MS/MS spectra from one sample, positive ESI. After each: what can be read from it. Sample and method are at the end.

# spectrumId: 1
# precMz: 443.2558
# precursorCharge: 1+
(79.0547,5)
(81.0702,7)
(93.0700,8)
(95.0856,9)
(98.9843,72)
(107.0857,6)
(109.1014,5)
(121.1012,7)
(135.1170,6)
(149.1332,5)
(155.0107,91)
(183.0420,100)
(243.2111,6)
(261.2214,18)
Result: Tentative composition C23H40O6P+. Another ion of the same compound would help confirm this. RT 685 s.
Peak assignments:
261.2214 C18H29O+
243.2111 C18H27+
183.0420 C5H12O5P+
155.0107 C3H8O5P+
149.1332 C11H17+
135.1170 C10H15+
121.1012 C9H13+
109.1014 C8H13+
107.0857 C8H11+
98.9843 H4O4P+
95.0856 C7H11+
93.0700 C7H9+
81.0702 C6H9+
79.0547 C6H7+

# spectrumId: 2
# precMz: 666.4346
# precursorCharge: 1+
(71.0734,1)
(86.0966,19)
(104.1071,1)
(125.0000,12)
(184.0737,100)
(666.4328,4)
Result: Tentatively the lipid PC 25:1;O2 (C33H64NO10P, [M+H]+). RT 686 s.
Peak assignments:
666.4328 precursor
184.0737 C5H15NO4P+
125.0000 C2H6O4P+
86.0966 C5H12N+

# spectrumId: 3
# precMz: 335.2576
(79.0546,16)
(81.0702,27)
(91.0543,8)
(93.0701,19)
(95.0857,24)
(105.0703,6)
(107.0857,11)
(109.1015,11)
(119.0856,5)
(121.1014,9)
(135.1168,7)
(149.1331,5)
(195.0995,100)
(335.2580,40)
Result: Tentative composition C21H35O3+. A better scan would help confirm this. RT 687 s.
Peak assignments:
335.2580 precursor
149.1331 C11H17+
135.1168 C10H15+
121.1014 C9H13+
119.0856 C9H11+
109.1015 C8H13+
107.0857 C8H11+
105.0703 C8H9+
95.0857 C7H11+
93.0701 C7H9+
91.0543 C7H7+
81.0702 C6H9+
79.0546 C6H7+

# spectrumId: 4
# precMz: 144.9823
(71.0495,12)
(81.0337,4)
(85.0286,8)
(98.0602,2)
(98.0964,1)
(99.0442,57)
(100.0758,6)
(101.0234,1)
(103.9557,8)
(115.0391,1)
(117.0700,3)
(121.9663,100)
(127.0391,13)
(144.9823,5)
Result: Likely inorganic or metal-containing ion. A better scan would help confirm this. RT 689 s.

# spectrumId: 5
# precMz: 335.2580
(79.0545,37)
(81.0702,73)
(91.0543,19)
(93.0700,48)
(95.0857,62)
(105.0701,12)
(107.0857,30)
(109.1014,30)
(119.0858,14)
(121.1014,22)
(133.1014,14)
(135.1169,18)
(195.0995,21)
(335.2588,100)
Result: Tentatively the lipid MG 18:3 (C21H36O4, [M+H-H2O]+). RT 696 s.
Peak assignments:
335.2588 precursor
135.1169 C10H15+
133.1014 C10H13+
121.1014 C9H13+
119.0858 C9H11+
109.1014 C8H13+
107.0857 C8H11+
105.0701 C8H9+
95.0857 C7H11+
93.0700 C7H9+
91.0543 C7H7+
81.0702 C6H9+
79.0545 C6H7+

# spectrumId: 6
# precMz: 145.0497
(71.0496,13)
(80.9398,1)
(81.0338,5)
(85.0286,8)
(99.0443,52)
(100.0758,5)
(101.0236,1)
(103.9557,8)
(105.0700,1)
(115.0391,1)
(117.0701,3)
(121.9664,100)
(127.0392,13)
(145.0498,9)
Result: Composition C6H9O4+; not identified further. Some main peaks are unassigned, so the spectrum may be mixed. RT 698 s.

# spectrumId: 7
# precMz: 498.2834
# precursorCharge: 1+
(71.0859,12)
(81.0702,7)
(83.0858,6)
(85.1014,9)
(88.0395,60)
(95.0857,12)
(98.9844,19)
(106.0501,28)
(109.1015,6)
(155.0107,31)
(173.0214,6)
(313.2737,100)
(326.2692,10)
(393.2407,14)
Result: Tentatively the lipid LPS 16:0 (C22H44NO9P, [M+H]+). RT 698 s.
Peak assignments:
393.2407 C19H38O6P+
326.2692 C19H36NO3+
313.2737 C19H37O3+
173.0214 C3H10O6P+
155.0107 C3H8O5P+
109.1015 C8H13+
106.0501 C3H8NO3+
98.9844 H4O4P+
95.0857 C7H11+
88.0395 C3H6NO2+
85.1014 C6H13+
83.0858 C6H11+
81.0702 C6H9+
71.0859 C5H11+

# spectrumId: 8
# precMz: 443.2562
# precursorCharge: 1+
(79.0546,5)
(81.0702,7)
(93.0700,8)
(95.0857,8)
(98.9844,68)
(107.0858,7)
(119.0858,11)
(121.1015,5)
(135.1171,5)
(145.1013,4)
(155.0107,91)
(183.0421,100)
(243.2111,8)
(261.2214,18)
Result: Tentative composition C23H40O6P+. Another ion of the same compound would help confirm this. RT 703 s.
Peak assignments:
261.2214 C18H29O+
243.2111 C18H27+
183.0421 C5H12O5P+
155.0107 C3H8O5P+
145.1013 C11H13+
135.1171 C10H15+
121.1015 C9H13+
119.0858 C9H11+
107.0858 C8H11+
98.9844 H4O4P+
95.0857 C7H11+
93.0700 C7H9+
81.0702 C6H9+
79.0546 C6H7+

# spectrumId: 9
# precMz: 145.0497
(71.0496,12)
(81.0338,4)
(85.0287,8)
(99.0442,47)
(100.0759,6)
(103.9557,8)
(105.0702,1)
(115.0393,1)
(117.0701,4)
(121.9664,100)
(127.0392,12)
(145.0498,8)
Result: Composition C6H9O4+; not identified further. Some main peaks are unassigned, so the spectrum may be mixed. RT 707 s.

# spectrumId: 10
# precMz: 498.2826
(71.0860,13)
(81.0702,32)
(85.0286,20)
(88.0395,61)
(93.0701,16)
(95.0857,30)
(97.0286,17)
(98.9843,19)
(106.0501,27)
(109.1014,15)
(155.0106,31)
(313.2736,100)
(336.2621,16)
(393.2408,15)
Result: Tentatively the lipid LPS 16:0 (C22H44NO9P, [M+H]+). RT 707 s.
Peak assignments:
393.2408 C19H38O6P+
313.2736 C19H37O3+
155.0106 C3H8O5P+
109.1014 C8H13+
106.0501 C3H8NO3+
98.9843 H4O4P+
97.0286 C5H5O2+
95.0857 C7H11+
93.0701 C7H9+
88.0395 C3H6NO2+
85.0286 C4H5O2+
81.0702 C6H9+
71.0860 C5H11+

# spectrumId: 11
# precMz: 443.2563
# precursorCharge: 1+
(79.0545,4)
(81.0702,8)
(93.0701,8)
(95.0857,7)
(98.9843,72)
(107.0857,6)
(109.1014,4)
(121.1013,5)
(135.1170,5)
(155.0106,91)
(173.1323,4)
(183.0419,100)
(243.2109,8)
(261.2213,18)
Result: Tentative composition C23H40O6P+. Another ion of the same compound would help confirm this. RT 712 s.
Peak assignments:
261.2213 C18H29O+
243.2109 C18H27+
183.0419 C5H12O5P+
155.0106 C3H8O5P+
135.1170 C10H15+
121.1013 C9H13+
107.0857 C8H11+
98.9843 H4O4P+
95.0857 C7H11+
93.0701 C7H9+
81.0702 C6H9+

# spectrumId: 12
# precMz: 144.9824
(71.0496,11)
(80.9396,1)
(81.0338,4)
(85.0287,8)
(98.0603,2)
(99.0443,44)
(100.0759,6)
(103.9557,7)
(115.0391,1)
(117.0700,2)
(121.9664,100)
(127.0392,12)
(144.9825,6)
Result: Likely inorganic or metal-containing ion. A better scan would help confirm this. RT 715 s.

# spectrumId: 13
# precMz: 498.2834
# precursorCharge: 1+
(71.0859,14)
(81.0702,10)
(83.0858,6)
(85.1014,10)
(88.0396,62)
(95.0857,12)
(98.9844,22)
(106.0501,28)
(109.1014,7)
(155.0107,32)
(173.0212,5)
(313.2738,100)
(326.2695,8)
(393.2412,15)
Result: Tentatively the lipid LPS 16:0 (C22H44NO9P, [M+H]+). RT 716 s.
Peak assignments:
393.2412 C19H38O6P+
326.2695 C19H36NO3+
313.2738 C19H37O3+
173.0212 C3H10O6P+
155.0107 C3H8O5P+
109.1014 C8H13+
106.0501 C3H8NO3+
98.9844 H4O4P+
95.0857 C7H11+
88.0396 C3H6NO2+
85.1014 C6H13+
83.0858 C6H11+
81.0702 C6H9+
71.0859 C5H11+

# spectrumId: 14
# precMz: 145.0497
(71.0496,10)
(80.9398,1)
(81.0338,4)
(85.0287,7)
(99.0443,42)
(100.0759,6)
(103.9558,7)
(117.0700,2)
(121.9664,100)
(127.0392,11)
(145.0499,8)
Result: Composition C6H9O4+; not identified further. Some main peaks are unassigned, so the spectrum may be mixed. RT 717 s.

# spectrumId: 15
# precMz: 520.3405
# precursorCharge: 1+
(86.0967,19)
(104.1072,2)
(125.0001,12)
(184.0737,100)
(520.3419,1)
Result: Likely the lipid LPC 18:2 (C26H50NO7P, [M+H]+). RT 718 s.
Peak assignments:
520.3419 precursor
184.0737 C5H15NO4P+
125.0001 C2H6O4P+
86.0967 C5H12N+

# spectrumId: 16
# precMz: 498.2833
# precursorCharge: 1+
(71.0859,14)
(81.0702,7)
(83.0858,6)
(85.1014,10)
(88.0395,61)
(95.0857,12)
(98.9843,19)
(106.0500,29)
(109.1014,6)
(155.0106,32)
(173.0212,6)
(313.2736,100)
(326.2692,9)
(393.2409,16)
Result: Tentatively the lipid LPS 16:0 (C22H44NO9P, [M+H]+). RT 725 s.
Peak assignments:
393.2409 C19H38O6P+
326.2692 C19H36NO3+
313.2736 C19H37O3+
173.0212 C3H10O6P+
155.0106 C3H8O5P+
109.1014 C8H13+
106.0500 C3H8NO3+
98.9843 H4O4P+
95.0857 C7H11+
88.0395 C3H6NO2+
85.1014 C6H13+
83.0858 C6H11+
81.0702 C6H9+
71.0859 C5H11+

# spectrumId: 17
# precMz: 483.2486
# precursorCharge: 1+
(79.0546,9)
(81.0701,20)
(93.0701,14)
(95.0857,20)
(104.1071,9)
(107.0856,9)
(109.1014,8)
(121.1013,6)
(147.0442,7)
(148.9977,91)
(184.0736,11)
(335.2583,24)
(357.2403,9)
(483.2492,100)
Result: Tentative composition C23H41NaO7P+. RT 736 s.
Peak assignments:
483.2492 precursor
335.2583 C21H35O3+
184.0736 C9H12O4+•
148.9977 C2H7NaO4P+
147.0442 C9H7O2+
121.1013 C9H13+
109.1014 C8H13+
107.0856 C8H11+
95.0857 C7H11+
93.0701 C7H9+
81.0701 C6H9+
79.0546 C6H7+
Chance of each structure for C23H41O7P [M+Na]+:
CCC=CCC=CCC=CCCCCCCCC(=O)OCC(O)COP(=O)(O)OCC (0.47)
something else (0.53)

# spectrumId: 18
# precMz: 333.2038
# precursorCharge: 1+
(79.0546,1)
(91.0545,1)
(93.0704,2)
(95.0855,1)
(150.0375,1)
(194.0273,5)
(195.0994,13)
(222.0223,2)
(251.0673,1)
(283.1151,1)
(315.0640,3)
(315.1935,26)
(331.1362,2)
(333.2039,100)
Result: Tentative composition C18H30NaO4+. RT 736 s.
Peak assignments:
333.2039 precursor
315.1935 C18H28NaO3+
195.0994 C9H16NaO3+
95.0855 C7H11+
93.0704 C7H9+

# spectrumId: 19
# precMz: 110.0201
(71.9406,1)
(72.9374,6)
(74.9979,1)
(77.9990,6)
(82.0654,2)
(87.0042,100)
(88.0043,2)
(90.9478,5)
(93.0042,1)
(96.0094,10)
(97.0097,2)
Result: Reads as magnesium adduct ion (MgC2H4N3O+). RT 743 s.

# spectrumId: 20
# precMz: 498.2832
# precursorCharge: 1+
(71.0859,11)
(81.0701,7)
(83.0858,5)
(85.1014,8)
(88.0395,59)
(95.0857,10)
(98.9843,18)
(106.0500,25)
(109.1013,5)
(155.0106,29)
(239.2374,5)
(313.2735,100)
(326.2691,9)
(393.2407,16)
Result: Tentatively the lipid LPS 16:0 (C22H44NO9P, [M+H]+). RT 744 s.
Peak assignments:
393.2407 C19H38O6P+
326.2691 C19H36NO3+
313.2735 C19H37O3+
239.2374 C16H31O+
155.0106 C3H8O5P+
109.1013 C8H13+
106.0500 C3H8NO3+
98.9843 H4O4P+
95.0857 C7H11+
88.0395 C3H6NO2+
85.1014 C6H13+
83.0858 C6H11+
81.0701 C6H9+
71.0859 C5H11+

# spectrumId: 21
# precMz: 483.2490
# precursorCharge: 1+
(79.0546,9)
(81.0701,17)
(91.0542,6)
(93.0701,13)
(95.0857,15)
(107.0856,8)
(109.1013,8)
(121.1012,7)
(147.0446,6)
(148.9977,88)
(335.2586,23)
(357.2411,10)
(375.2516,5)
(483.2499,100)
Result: Tentative composition C23H41NaO7P+. RT 745 s.
Peak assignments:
483.2499 precursor
375.2516 C21H36NaO4+
335.2586 C21H35O3+
148.9977 C2H7NaO4P+
147.0446 C9H7O2+
121.1012 C9H13+
109.1013 C8H13+
107.0856 C8H11+
95.0857 C7H11+
93.0701 C7H9+
91.0542 C7H7+
81.0701 C6H9+
79.0546 C6H7+
Chance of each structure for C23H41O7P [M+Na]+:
CCC=CCC=CCC=CCCCCCCCC(=O)OCC(O)COP(=O)(O)OCC (0.47)
something else (0.53)

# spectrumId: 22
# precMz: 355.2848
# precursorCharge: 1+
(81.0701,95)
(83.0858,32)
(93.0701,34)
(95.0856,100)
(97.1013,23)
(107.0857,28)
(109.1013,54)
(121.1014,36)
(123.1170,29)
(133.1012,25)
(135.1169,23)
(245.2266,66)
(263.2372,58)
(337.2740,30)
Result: Ion C21H39O4+, likely [M+H]+ of C21H38O4; structure open. RT 750 s.
Peak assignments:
337.2740 C21H37O3+
263.2372 C18H31O+
245.2266 C18H29+
135.1169 C10H15+
133.1012 C10H13+
123.1170 C9H15+
121.1014 C9H13+
109.1013 C8H13+
107.0857 C8H11+
97.1013 C7H13+
95.0856 C7H11+
93.0701 C7H9+
83.0858 C6H11+
81.0701 C6H9+

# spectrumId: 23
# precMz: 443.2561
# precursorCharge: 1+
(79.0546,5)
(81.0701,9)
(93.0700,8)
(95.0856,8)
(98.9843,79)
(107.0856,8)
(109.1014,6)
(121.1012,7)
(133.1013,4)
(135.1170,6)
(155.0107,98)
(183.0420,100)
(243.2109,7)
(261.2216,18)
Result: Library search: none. Candidate ion formulas, none certain: C23H40O6P+ (100% of fragment height). If right, neutral C23H39O6P, [M+H]+. Under C23H40O6P+: fragments: 261.2216 C18H29O+, 243.2109 C18H27+, 183.0420 C5H12O5P+, 155.0107 C3H8O5P+, 135.1170 C10H15+, 133.1013 C10H13+, 121.1012 C9H13+, 109.1014 C8H13+, 107.0856 C8H11+, 98.9843 H4O4P+, 95.0856 C7H11+, 93.0700 C7H9+, 81.0701 C6H9+, 79.0546 C6H7+. RT 751 s.

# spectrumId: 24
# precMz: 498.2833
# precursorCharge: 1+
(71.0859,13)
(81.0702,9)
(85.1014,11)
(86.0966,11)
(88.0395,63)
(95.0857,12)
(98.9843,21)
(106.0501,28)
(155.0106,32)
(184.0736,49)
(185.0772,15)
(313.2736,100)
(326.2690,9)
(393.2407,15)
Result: Likely the lipid LPS 16:0 (C22H44NO9P, [M+H]+). RT 753 s.
Peak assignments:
393.2407 C19H38O6P+
326.2690 C19H36NO3+
313.2736 C19H37O3+
184.0736 C5H15NO4P+
155.0106 C3H8O5P+
106.0501 C3H8NO3+
98.9843 H4O4P+
95.0857 C7H11+
88.0395 C3H6NO2+
86.0966 C5H12N+
85.1014 C6H13+
81.0702 C6H9+
71.0859 C5H11+

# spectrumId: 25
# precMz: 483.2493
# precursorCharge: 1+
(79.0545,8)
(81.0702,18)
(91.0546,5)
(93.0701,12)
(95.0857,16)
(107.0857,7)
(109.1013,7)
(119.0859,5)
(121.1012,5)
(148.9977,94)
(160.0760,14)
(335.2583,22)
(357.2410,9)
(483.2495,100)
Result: Tentative composition C23H41NaO7P+. RT 754 s.
Peak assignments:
483.2495 precursor
335.2583 C21H35O3+
148.9977 C2H7NaO4P+
121.1012 C9H13+
119.0859 C9H11+
109.1013 C8H13+
107.0857 C8H11+
95.0857 C7H11+
93.0701 C7H9+
91.0546 C7H7+
81.0702 C6H9+
79.0545 C6H7+
Chance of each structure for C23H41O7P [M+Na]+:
CCC=CCC=CCC=CCCCCCCCC(=O)OCC(O)COP(=O)(O)OCC (0.47)
something else (0.53)

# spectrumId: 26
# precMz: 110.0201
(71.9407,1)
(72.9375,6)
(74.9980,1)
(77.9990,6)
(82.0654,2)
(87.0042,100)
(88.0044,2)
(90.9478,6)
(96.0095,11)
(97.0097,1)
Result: Reads as magnesium adduct ion (MgC2H4N3O+). RT 756 s.

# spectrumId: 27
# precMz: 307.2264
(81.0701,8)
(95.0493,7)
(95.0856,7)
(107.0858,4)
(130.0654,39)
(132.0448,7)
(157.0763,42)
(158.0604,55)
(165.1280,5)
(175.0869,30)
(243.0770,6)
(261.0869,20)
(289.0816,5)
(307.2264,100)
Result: Composition C19H31O3+; not identified further. A better scan would help confirm this. Some main peaks are unassigned, so the spectrum may be mixed. RT 762 s.

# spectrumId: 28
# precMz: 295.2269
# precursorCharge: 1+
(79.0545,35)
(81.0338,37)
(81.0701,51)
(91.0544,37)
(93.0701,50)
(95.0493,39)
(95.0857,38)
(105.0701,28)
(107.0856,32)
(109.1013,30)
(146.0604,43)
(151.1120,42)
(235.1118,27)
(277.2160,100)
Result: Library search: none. Formula: undetermined. Losses from the precursor: H2O to 277.2160. Fragments with one fitting formula: 151.1120 C10H15O+, 109.1013 C8H13+, 107.0856 C8H11+, 105.0701 C8H9+, 95.0857 C7H11+, 95.0493 C6H7O+, 93.0701 C7H9+, 91.0544 C7H7+, 81.0701 C6H9+, 81.0338 C5H5O+, 79.0545 C6H7+. Often a marker: 91.0544 (benzyl or tropylium); isomers are possible. RT 762 s.

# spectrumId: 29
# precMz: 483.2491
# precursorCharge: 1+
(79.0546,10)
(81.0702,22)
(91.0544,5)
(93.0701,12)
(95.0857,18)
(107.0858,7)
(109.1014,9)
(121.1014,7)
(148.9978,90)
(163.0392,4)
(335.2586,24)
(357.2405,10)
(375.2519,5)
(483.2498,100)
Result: Tentative composition C23H41NaO7P+. RT 763 s.
Peak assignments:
483.2498 precursor
375.2519 C21H36NaO4+
335.2586 C21H35O3+
163.0392 C9H7O3+
148.9978 C2H7NaO4P+
121.1014 C9H13+
109.1014 C8H13+
107.0858 C8H11+
95.0857 C7H11+
93.0701 C7H9+
91.0544 C7H7+
81.0702 C6H9+
79.0546 C6H7+
Chance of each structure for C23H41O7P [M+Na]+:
CCC=CCC=CCC=CCCCCCCCC(=O)OCC(O)COP(=O)(O)OCC (0.47)
something else (0.53)

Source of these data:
Species: Solanum lycopersicum
Instrument: Q Exactive
Extract: methanol-water (1:1)
Material: Locular Tissue
Method: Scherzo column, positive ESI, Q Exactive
Project: Tomato Endophyte Positive Mode
